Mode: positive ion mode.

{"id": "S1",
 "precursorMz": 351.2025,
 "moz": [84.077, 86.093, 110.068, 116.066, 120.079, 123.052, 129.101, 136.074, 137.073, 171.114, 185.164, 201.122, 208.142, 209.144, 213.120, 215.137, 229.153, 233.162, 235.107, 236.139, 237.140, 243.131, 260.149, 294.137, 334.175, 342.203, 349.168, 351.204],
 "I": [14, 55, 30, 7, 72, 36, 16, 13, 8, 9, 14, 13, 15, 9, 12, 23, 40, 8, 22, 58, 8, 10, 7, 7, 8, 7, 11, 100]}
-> Neutral losses: NH3 to 334.175. RT 2.5 min.

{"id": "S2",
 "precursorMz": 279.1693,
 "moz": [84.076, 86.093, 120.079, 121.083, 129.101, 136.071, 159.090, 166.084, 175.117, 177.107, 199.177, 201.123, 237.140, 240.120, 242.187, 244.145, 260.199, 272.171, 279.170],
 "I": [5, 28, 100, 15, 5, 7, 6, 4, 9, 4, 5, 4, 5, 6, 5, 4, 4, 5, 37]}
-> Ion C15H23N2O3+, likely [M+H]+ of C15H22N2O3; structure open. RT 2.5 min.

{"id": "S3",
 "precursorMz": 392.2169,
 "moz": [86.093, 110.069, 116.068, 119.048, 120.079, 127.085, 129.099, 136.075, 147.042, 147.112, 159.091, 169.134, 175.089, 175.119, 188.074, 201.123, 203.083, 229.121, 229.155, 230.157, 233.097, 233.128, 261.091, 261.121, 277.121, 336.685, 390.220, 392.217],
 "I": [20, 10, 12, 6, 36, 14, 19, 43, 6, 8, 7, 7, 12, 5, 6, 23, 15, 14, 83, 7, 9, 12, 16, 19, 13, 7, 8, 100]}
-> Ion C20H30N3O5+, likely [M+H]+ of C20H29N3O5; structure open. A better scan would help confirm this. Confidence 0.74. RT 2.5 min.
Peak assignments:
  119.048 C8H7O+
  127.085 C6H11N2O+
  136.075 C8H10NO+
  147.112 C6H15N2O2+
  159.091 C10H11N2+
  201.123 C9H17N2O3+ (C11H13NO2 lost)
  203.083 C16H11+ (C4H19N3O5 lost)
  229.121 C15H17O2+ (C5H13N3O3 lost)
  229.155 C14H19N3+•
  233.128 C13H17N2O2+ (C7H13NO3 lost)
  261.121 C14H17N2O3+ (C6H13NO2 lost)
  277.121 C19H17O2+ (CH13N3O3 lost)
  392.217 C20H30N3O5+ precursor
Possible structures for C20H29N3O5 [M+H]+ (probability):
  Tyr-Pro-Ile, CCC(C)C(NC(=O)C1CCCN1C(=O)C(N)Cc1ccc(O)cc1)C(=O)O, p=6%
  Tyr-Pro-Leu, CC(C)CC(NC(=O)C1CCCN1C(=O)C(N)Cc1ccc(O)cc1)C(=O)O, p=5%
  other, p=89%

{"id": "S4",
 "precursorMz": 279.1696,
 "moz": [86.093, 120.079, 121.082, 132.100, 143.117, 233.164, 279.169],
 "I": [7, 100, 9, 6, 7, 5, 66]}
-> The ion is C15H23N2O3+. A better scan would help confirm this. RT 2.4 min.

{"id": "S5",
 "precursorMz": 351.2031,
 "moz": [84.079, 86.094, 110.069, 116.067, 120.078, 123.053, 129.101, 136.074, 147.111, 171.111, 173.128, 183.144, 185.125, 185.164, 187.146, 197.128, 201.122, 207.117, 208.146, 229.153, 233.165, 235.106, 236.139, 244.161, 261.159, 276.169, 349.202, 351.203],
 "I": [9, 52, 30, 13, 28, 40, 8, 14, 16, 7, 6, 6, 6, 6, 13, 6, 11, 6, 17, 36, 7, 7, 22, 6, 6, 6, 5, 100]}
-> Ion formula probably C17H27N4O4+. A better scan would help confirm this. Confidence 0.75. RT 2.5 min.
Peak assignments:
  84.079 C5H10N+
  129.101 C6H13N2O+
  136.074 C8H10NO+
  173.128 C8H17N2O2+ (C9H10N2O2 lost)
  185.164 C10H21N2O+ (C7H6N2O3 lost)
  197.128 C10H17N2O2+ (C7H10N2O2 lost)
  201.122 C9H17N2O3+ (C8H10N2O lost)
  229.153 C11H21N2O3+ (C6H6N2O lost)
  235.106 C12H15N2O3+ (C5H12N2O lost)
  236.139 C12H18N3O2+ (C5H9NO2 lost)
  261.159 C15H21N2O2+ (C2H6N2O2 lost)
  276.169 C15H22N3O2+ (C2H5NO2 lost)
  351.203 C17H27N4O4+ precursor

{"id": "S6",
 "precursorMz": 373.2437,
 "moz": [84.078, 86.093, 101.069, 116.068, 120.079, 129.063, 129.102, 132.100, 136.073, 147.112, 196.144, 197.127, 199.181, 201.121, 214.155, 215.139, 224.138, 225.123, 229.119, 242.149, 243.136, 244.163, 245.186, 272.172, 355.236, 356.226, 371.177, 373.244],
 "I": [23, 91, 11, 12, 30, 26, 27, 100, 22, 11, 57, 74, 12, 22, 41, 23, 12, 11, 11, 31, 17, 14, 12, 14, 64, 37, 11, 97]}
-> [M+H]+ of C17H32N4O5; a weak lead is Gln-Leu-Ile, CCC(C)C(NC(=O)C(CC(C)C)NC(=O)C(N)CCC(N)=O)C(=O)O or something close to it. Confidence 0.50. RT 2.5 min.
Peak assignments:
  101.069 C4H9N2O+
  120.079 C8H10N+
  129.102 C6H13N2O+
  147.112 C6H15N2O2+
  196.144 C10H18N3O+ (C7H15NO4 lost)
  197.127 C10H17N2O2+ (C7H16N2O3 lost)
  199.181 C11H23N2O+ (C6H10N2O4 lost)
  214.155 C10H20N3O2+ (C7H13NO3 lost)
  224.138 C11H18N3O2+ (C6H15NO3 lost)
  225.123 C11H17N2O3+ (C6H16N2O2 lost)
  242.149 C11H20N3O3+ (C6H13NO2 lost)
  244.163 C11H22N3O3+ (C6H11NO2 lost)
  245.186 C12H25N2O3+ (C5H8N2O2 lost)
  373.244 C17H33N4O5+ precursor
Possible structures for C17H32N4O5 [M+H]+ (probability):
  Gln-Leu-Leu, CC(C)CC(NC(=O)C(CC(C)C)NC(=O)C(N)CCC(N)=O)C(=O)O, p=6%
  Gln-Ile-Leu, CCC(C)C(NC(=O)C(N)CCC(N)=O)C(=O)NC(CC(C)C)C(=O)O, p=4%
  Gln-Leu-Ile, CCC(C)C(NC(=O)C(CC(C)C)NC(=O)C(N)CCC(N)=O)C(=O)O, p=3%
  other, p=87%

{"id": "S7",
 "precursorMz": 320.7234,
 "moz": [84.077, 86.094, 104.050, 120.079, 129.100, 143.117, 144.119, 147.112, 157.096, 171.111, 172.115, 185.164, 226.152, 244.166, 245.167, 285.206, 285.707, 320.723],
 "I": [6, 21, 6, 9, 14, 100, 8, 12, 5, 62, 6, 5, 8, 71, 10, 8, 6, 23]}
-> Fragments with one fitting formula: 120.079 C8H10N+, 104.050 C7H6N+. RT 2.5 min.

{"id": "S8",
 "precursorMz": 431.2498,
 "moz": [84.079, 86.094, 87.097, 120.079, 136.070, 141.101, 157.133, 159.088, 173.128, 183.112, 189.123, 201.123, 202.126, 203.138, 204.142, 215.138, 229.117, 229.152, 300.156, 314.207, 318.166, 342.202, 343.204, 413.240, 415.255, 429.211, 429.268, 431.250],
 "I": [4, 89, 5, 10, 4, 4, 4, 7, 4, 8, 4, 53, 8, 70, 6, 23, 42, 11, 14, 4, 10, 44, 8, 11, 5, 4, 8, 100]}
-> Ion C19H35N4O7+, likely [M+H]+ of C19H34N4O7; structure open. Confidence 0.98. RT 2.6 min.
Peak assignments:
  136.070 C3H10N3O3+
  141.101 C7H13N2O+
  157.133 C8H17N2O+
  173.128 C8H17N2O2+
  183.112 C9H15N2O2+
  189.123 C8H17N2O3+
  201.123 C9H17N2O3+
  203.138 C9H19N2O3+
  215.138 C10H19N2O3+
  229.117 C10H17N2O4+
  229.152 C11H21N2O3+
  314.207 C15H28N3O4+ (C4H7NO3 lost)
  431.250 C19H35N4O7+ precursor

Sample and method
Organism: Mus musculus
Mass spectrometer: maXis
Preparation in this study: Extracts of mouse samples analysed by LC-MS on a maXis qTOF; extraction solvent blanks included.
Genotype: Iga knockout
Model: MUP-uPA
Title: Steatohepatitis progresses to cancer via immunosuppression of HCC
Tags: HCC, NAFLD, NASH
